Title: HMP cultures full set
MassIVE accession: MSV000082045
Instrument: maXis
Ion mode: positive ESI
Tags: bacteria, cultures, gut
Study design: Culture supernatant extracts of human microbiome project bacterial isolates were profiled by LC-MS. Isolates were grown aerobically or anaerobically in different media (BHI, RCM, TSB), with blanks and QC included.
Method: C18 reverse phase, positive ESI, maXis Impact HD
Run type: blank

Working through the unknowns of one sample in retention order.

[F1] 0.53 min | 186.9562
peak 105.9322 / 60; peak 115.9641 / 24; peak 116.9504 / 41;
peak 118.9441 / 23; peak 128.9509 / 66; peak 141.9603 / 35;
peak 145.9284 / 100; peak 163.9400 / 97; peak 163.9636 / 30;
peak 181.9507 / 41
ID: Likely inorganic or metal-containing ion. This scan alone may not settle the call. Estimated probability 0.78.

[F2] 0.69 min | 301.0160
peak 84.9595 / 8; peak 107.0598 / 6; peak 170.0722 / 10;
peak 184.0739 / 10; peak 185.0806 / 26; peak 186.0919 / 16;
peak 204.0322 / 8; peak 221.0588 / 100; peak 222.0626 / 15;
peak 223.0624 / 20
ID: Neutral losses: SO3 to 221.0588.

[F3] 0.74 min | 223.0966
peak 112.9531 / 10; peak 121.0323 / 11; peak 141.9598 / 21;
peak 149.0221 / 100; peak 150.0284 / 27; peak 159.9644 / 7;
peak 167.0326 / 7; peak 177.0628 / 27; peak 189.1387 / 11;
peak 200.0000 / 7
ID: Ion C12H15O4+, likely [M+H]+ of C12H14O4; structure open. Much of the strong signal is not assigned to this ion.

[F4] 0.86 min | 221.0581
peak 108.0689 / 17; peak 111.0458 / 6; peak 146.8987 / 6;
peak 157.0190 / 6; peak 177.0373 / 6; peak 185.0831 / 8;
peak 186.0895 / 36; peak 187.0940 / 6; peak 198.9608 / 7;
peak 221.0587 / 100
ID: Ion formula C10H10ClN4+; adduct and structure open. This scan alone may not settle the call.

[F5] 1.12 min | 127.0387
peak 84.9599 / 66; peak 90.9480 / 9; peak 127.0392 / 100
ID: Tentative composition C6H7O3+. This scan alone may not settle the call.

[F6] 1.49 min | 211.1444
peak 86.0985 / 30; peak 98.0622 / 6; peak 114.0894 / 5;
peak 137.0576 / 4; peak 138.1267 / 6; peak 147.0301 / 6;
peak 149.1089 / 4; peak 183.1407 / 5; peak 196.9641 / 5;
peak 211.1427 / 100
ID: Tentative composition C11H19N2O2+.

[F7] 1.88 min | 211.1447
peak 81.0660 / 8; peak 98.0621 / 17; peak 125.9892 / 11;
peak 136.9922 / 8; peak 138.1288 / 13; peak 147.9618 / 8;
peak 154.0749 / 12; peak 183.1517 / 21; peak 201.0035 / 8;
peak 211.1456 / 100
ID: Unknown.

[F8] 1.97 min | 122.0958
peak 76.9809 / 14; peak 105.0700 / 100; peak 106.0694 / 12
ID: Ion formula C8H12N+; adduct and structure open. Estimated probability 1.00.
Peaks: 105.0700: C8H9+ (loss of NH3)

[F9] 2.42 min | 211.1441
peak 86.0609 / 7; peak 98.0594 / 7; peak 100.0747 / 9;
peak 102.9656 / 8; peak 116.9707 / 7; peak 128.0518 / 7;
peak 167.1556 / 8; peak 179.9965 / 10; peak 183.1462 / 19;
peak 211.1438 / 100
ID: Ion C11H19N2O2+, likely [M+H]+ of C11H18N2O2; structure open.

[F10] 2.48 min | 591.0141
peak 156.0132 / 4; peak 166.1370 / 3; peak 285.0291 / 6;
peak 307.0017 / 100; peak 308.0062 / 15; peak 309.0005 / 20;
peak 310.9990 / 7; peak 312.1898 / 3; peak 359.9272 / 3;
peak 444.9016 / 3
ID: Ion formula C20H18Cl2N8NaO4S2+; adduct and structure open. This scan alone may not settle the call. Estimated probability 0.95.

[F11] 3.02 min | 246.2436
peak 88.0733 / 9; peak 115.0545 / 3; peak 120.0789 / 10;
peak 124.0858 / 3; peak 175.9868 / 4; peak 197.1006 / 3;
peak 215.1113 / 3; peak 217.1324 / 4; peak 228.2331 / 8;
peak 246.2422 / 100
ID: Tentative composition C14H32NO2+.

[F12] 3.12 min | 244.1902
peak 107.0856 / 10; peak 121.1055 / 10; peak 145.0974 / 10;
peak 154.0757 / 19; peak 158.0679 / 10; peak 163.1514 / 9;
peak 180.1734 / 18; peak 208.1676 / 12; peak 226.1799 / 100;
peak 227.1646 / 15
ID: Likely N-Undecanoylglycine, CCCCCCCCCCC(=O)NCC(=O)O or a close isomer (C13H25NO3, [M+H]+). Class: Carboxylic acids and derivatives. Estimated probability 0.80.
Possible structures for C13H25NO3 [M+H]+ (probability): N-Undecanoylglycine, CCCCCCCCCCC(=O)NCC(=O)O 0.80; other 0.20
Peaks: 107.0856: C8H11+; 180.1734: C12H22N+ (loss of CH2O2 + H2O); 208.1676: C13H22NO+ (loss of 2 H2O); 226.1799: C13H24NO2+ (loss of H2O); 227.1646: C13H23O3+ (loss of NH3)

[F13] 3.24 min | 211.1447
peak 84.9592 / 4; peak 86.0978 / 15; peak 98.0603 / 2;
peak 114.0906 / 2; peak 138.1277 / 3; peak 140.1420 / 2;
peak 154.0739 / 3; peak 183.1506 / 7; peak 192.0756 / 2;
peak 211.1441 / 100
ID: Ion formula C11H19N2O2+; adduct and structure open. This scan alone may not settle the call.

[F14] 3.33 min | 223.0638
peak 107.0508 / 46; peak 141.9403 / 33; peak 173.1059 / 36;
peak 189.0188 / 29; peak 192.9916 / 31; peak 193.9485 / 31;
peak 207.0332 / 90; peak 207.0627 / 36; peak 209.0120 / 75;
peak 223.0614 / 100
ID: Likely siloxane background ion. This scan alone may not settle the call. Estimated probability 0.93.

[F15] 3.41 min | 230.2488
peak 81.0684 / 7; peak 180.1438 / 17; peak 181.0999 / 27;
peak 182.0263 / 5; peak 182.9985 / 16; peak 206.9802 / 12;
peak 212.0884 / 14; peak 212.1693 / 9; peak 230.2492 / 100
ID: Tentative composition C14H32NO+. This scan alone may not settle the call.

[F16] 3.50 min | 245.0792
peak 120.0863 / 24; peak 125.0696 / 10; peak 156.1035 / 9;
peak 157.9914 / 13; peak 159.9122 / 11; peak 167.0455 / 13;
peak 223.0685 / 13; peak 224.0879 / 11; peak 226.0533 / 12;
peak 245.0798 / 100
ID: Tentative composition C12H14NaO4+. This scan alone may not settle the call.

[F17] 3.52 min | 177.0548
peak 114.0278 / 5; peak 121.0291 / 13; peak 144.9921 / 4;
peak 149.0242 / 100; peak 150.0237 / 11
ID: Ion formula C10H9O3+; adduct and structure open. This scan alone may not settle the call.

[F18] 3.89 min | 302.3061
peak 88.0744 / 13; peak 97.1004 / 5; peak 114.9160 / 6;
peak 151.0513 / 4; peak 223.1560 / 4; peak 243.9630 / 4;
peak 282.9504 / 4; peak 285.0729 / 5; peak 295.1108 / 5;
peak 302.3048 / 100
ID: Tentative composition C18H40NO2+.

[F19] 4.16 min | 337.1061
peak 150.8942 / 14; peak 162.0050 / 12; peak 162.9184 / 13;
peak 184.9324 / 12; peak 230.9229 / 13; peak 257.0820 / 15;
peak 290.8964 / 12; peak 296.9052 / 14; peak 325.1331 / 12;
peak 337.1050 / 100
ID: Tentative composition C18H18NaO5+. Another ion of the same compound would help confirm this.

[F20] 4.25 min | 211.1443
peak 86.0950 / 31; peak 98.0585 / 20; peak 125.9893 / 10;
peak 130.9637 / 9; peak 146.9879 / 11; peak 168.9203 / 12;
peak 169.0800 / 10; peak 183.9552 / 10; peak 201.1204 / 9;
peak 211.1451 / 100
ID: Ion C11H19N2O2+, likely [M+H]+ of C11H18N2O2; structure open.

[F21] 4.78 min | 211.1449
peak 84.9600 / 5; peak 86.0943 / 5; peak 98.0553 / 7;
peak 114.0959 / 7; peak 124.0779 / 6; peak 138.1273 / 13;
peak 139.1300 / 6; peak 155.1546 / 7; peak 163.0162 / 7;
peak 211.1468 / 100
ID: By mass alone: 155.1546 C9H19N2+, 138.1273 C9H16N+.

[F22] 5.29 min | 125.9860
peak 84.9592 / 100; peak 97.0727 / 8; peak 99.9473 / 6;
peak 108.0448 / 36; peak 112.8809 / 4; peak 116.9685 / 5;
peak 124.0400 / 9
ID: Probably not a sample metabolite as such: calcium adduct ion, CaC3H4NO2+. This scan alone may not settle the call. Estimated probability 0.58.

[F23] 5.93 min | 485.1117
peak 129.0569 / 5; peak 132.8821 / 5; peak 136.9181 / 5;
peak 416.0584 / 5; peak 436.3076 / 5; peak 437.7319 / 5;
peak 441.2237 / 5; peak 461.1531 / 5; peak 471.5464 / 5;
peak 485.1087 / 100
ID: Tentative composition C23H21F3N2NaO3S+. Another ion of the same compound would help confirm this.

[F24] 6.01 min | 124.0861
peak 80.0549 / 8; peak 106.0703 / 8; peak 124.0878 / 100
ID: Tentative composition C6H10N3+. This scan alone may not settle the call.

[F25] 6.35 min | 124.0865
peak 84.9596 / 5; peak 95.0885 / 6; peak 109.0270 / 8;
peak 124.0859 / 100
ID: Tentative composition C6H10N3+. This scan alone may not settle the call.

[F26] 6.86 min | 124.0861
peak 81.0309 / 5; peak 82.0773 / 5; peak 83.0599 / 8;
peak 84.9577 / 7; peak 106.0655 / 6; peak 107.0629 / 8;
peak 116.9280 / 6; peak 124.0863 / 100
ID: Tentative composition C6H10N3+.

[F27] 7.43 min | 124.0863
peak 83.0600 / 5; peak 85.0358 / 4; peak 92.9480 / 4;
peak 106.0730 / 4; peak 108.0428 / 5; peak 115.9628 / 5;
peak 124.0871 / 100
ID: Ion formula C6H10N3+; adduct and structure open. This scan alone may not settle the call.

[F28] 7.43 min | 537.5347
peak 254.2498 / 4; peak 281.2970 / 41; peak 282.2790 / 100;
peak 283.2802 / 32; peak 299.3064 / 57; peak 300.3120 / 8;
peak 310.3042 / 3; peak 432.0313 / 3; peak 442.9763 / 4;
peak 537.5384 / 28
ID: [M+H]+ of C34H68N2O2; a weak lead is N-[2-(hexadecanoylamino)ethyl]hexadecanamide, CCCCCCCCCCCCCCCC(=O)NCCNC(=O)CCCCCCCCCCCCCCC or something close to it. This scan alone may not settle the call. Estimated probability 0.63.
Possible structures for C34H68N2O2 [M+H]+ (probability): N-[2-(hexadecanoylamino)ethyl]hexadecanamide, CCCCCCCCCCCCCCCC(=O)NCCNC(=O)CCCCCCCCCCCCCCC 0.63; other 0.37
Peaks: 282.2790: C18H36NO+; 299.3064: C18H39N2O+; 537.5384: precursor

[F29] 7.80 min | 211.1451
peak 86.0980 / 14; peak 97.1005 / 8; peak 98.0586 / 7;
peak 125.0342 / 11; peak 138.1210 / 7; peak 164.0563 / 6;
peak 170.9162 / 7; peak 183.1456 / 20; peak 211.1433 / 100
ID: Ion formula C11H19N2O2+; adduct and structure open. This scan alone may not settle the call.

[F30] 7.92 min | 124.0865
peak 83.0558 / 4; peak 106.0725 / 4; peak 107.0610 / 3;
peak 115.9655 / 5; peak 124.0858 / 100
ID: Ion C6H10N3+, likely [M+H]+ of C6H9N3; structure open.
